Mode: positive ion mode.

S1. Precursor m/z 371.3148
1. (95.0854 65) <C7H11+>
2. (96.0887 28)
3. (97.1010 100) <C7H13+>
4. (98.1043 40)
5. (109.1008 75) <C8H13+>
6. (110.1041 33)
7. (111.1167 59) <C8H15+>
8. (112.1200 32)
9. (123.1167 41) <C9H15+>
10. (231.1376 31)
11. (325.3290 23)
12. (335.3121 62)
13. (341.3605 30)
14. (353.3226 51)
Assignment: C22H43O4+; most likely C22H42O4 as [M+H]+. No structure assigned. Class: Fatty Acyls. This scan alone may not settle the call. RT 1983 s.
Chance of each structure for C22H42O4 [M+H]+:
- Di(2-ethylhexyl) adipate, CCCCC(CC)COC(=O)CCCCC(=O)OCC(CC)CCCC (12%)
- 6-hexadecoxy-6-oxohexanoic acid, CCCCCCCCCCCCCCCCOC(=O)CCCCC(=O)O (8%)
- 6-(2-hexyldecoxy)-6-oxohexanoic acid, CCCCCCCCC(CCCCCC)COC(=O)CCCCC(=O)O (3%)
- not listed (77%)

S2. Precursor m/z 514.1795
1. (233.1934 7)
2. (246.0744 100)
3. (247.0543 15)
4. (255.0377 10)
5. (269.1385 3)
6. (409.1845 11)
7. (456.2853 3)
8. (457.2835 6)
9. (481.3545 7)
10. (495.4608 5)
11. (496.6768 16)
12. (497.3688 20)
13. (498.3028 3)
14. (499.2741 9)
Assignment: Candidate ion formulas, none certain: C25H28N3O9+ (47% of fragment height). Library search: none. RT 1985 s.

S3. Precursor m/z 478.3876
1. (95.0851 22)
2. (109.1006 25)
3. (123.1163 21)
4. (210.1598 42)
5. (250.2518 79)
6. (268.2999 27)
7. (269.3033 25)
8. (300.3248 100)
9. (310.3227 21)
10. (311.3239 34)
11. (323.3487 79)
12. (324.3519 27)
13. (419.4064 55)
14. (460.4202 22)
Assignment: Ion formula probably C29H52NO4+. RT 1985 s.

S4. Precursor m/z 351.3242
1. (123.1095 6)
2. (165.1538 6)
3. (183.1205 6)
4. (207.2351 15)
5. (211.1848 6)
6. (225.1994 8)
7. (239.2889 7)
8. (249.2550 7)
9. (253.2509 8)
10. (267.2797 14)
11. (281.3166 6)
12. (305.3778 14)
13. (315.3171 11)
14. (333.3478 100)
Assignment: The ion is C23H43O2+. This scan alone may not settle the call. Much of the strong signal is not assigned to this ion. RT 1993 s.

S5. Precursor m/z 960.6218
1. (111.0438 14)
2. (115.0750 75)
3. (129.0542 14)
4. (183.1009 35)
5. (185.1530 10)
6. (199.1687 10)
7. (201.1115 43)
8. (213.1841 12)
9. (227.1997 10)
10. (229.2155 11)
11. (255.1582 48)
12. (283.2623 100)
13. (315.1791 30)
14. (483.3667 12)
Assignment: Low-mass fragments fit 129.0542 C6H9O3+, 115.0750 C6H11O2+, 111.0438 C6H7O2+. No formula scored well. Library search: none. RT 2000 s.

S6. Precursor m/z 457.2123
1. (142.0647 2)
2. (170.0709 3)
3. (196.0865 3)
4. (210.1019 3)
5. (246.1020 100) <C16H12N3+>
6. (247.1096 15) <C16H13N3+•>
7. (325.3091 4)
8. (337.1437 2)
9. (401.2234 2)
10. (440.1859 7) <C29H22N5+>
11. (441.1824 4) <C28H21N6+>
12. (442.1874 10)
13. (457.2111 18) <C29H25N6+ (precursor)>
Assignment: Likely Sudan Black B, CC1(C)Nc2cccc3c(N=Nc4ccc(N=Nc5ccccc5)c5ccccc45)ccc(c23)N1 or a close isomer (C29H24N6, [M+H]+). RT 2002 s.
Chance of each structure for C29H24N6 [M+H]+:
- Sudan Black B, CC1(C)Nc2cccc3c(N=Nc4ccc(N=Nc5ccccc5)c5ccccc45)ccc(c23)N1 (34%)
- CC1(C)Nc2cccc3ccc(N=Nc4ccc(N=Nc5ccccc5)c5ccccc45)c(c23)N1 (8%)
- not listed (58%)

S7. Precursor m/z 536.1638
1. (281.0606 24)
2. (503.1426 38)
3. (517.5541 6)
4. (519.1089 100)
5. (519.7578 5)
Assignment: Likely siloxane background ion. This scan alone may not settle the call. RT 2015 s.

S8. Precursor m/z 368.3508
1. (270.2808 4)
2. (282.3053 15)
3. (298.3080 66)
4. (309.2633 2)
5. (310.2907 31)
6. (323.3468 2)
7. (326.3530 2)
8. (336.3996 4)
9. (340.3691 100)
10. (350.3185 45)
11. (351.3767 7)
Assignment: Ion formula probably C23H46NO2+. RT 2018 s.

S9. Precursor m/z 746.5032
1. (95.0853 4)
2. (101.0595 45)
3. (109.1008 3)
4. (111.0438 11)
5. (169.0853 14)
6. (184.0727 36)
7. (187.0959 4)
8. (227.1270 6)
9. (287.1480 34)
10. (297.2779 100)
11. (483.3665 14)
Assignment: Low-mass fragments fit 111.0438 C6H7O2+, 101.0595 C5H9O2+. No formula scored well. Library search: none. RT 2018 s.

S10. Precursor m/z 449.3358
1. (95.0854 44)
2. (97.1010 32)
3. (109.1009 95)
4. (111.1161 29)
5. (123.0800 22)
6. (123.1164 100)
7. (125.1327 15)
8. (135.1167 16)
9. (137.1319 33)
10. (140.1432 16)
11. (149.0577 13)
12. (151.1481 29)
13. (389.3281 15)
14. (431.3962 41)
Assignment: Candidate ion formulas, none certain: C26H45N2O4+ (80% of fragment height). The first would be C26H44N2O4 as [M+H]+. If C26H45N2O4+: main product ions: 151.1481 C11H19+, 140.1432 C9H18N+, 137.1319 C10H17+, 135.1167 C10H15+, 125.1327 C9H17+, 123.1164 C9H15+, 123.0800 C8H11O+, 111.1161 C8H15+, 109.1009 C8H13+, 97.1010 C7H13+, 95.0854 C7H11+. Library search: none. RT 2022 s.

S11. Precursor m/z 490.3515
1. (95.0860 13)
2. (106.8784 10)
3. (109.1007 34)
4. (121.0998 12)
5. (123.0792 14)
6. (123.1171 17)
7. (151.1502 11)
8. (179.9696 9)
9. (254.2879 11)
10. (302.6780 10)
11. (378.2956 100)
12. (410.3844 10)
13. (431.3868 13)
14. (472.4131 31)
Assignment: Ion formula probably C29H48NO5+. RT 2031 s.

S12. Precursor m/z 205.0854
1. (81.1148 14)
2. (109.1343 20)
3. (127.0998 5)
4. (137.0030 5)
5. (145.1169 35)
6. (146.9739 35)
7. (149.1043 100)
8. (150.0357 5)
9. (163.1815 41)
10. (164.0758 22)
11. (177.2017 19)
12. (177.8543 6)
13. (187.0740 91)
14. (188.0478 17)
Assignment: The ion is C12H13O3+. This scan alone may not settle the call. Much of the strong signal is not assigned to this ion. RT 2033 s.

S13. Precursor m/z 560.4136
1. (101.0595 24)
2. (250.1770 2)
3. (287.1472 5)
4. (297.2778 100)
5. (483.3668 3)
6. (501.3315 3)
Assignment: Candidate ion formulas, none certain: C30H58NO8+ (85% of fragment height). If C30H58NO8+: assigned ions: 297.2778 C19H37O2+, 287.1472 C14H23O6+, 101.0595 C5H9O2+. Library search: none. RT 2038 s.

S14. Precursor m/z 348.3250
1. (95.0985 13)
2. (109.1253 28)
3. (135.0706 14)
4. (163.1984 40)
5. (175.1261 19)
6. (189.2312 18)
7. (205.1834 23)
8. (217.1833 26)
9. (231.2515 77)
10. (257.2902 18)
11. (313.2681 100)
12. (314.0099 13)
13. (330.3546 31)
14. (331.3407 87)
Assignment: The ion is C23H42NO+. This scan alone may not settle the call. Much of the strong signal is not assigned to this ion. RT 2041 s.

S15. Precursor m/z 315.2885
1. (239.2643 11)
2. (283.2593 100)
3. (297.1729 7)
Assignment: The ion is C19H39O3+. This scan alone may not settle the call. Much of the strong signal is not assigned to this ion. RT 2043 s.

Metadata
Species: Homo sapiens
Acquired on: LTQ Orbitrap Velos
Study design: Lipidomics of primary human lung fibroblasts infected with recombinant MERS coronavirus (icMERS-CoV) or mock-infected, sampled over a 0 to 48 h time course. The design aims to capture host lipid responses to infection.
Time: 0 h
Treatment: icMERS-CoV infection
Method: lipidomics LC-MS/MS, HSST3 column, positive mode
Material: primary lung fibroblasts
Project: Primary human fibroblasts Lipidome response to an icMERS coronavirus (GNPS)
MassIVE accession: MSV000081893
